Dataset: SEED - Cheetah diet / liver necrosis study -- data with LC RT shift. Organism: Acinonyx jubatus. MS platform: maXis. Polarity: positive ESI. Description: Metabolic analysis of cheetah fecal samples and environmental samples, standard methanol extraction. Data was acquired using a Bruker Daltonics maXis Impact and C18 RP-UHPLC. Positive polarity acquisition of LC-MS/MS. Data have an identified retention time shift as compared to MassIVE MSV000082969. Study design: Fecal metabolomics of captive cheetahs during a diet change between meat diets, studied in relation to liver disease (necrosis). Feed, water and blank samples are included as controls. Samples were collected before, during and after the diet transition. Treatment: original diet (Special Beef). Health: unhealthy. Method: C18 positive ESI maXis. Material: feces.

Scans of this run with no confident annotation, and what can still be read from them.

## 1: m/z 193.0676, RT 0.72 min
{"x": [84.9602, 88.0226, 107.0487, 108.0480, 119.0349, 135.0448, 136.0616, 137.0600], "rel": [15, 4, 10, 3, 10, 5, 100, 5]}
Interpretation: No formula scored well. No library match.

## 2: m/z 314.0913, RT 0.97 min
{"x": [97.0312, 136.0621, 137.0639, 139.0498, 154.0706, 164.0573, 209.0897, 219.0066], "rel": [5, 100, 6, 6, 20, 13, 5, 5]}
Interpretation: Likely formula C11H15N5O4S ([M+H]+, ion C11H16N5O4S+).
Fragment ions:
- 136.0621 C5H6N5+
- 139.0498 C6H7N2O2+
- 164.0573 C6H6N5O+
Chance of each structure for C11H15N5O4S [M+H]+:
- 30% 5'-Deoxy-5'-(methylsulfinyl)adenosine, C[S+]([O-])CC1OC(n2cnc3c(N)ncnc32)C(O)C1O
- 70% not listed

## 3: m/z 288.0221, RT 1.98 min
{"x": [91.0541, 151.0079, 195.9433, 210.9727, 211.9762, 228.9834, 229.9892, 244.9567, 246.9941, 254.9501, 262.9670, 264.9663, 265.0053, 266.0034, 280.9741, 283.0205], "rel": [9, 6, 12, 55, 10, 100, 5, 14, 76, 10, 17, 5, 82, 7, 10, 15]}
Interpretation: Likely metal adduct ion.

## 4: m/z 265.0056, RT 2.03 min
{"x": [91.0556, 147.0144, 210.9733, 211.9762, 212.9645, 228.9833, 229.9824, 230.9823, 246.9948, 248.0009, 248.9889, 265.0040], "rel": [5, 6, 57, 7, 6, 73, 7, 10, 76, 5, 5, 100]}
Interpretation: Likely inorganic or metal-containing ion.

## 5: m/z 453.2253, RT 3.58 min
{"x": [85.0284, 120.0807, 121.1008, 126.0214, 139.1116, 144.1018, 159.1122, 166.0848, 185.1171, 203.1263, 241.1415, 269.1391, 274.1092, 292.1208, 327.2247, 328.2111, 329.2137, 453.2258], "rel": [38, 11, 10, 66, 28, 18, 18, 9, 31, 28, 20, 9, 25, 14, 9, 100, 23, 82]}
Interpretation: Likely formula C19H36N2O8S ([M+H]+, ion C19H37N2O8S+).
Fragment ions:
- 85.0284 C4H5O2+
- 120.0807 C8H10N+
- 121.1008 C9H13+
- 126.0214 C2H8NO3S+
- 139.1116 C9H15O+
- 144.1018 C7H14NO2+
- 159.1122 C7H15N2O2+
- 185.1171 C10H17O3+
- 269.1391 C14H21O5+
- 292.1208 C12H22NO5S+
- 328.2111 C17H30NO5+
- 453.2258 C19H37N2O8S+ (precursor)
Chance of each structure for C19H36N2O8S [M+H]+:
- 21% C[N+](C)(C)CC(CC(=O)[O-])OC(=O)CCCCCCCCC(=O)NCCS(=O)(=O)O (in silico)
- 79% not listed

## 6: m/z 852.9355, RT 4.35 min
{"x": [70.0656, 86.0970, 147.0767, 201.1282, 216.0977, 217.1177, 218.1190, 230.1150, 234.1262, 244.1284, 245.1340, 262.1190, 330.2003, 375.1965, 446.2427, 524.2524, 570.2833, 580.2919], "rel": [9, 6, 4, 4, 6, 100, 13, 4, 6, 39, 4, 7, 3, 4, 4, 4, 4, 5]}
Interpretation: Small ions: 86.0970 C5H12N+, 70.0656 C4H8N+. No formula scored well. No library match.

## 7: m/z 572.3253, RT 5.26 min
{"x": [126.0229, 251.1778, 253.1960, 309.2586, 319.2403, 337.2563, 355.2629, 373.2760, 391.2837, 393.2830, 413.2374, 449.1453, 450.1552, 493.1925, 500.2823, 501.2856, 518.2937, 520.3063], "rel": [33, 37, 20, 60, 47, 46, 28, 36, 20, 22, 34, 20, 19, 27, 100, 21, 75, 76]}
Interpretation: Likely formula C29H49NO8S ([M+H]+, ion C29H50NO8S+). Class: Steroids and steroid derivatives.
Fragment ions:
- 126.0229 C2H8NO3S+
- 253.1960 C19H25+
- 309.2586 C23H33+
- 337.2563 C21H37OS+
- 355.2629 C24H35O2+
- 373.2760 C21H41O3S+
- 391.2837 C24H39O4+
- 393.2830 C24H41O2S+
- 500.2823 C29H42NO4S+
- 518.2937 C29H44NO5S+

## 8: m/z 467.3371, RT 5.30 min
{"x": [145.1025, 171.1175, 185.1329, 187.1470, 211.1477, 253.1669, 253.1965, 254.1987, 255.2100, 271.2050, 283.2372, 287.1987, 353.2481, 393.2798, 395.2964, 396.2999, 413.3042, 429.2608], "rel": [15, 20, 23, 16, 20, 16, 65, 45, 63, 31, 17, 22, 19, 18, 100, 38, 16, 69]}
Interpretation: The ion is C27H47O6+. A better scan would help confirm this.
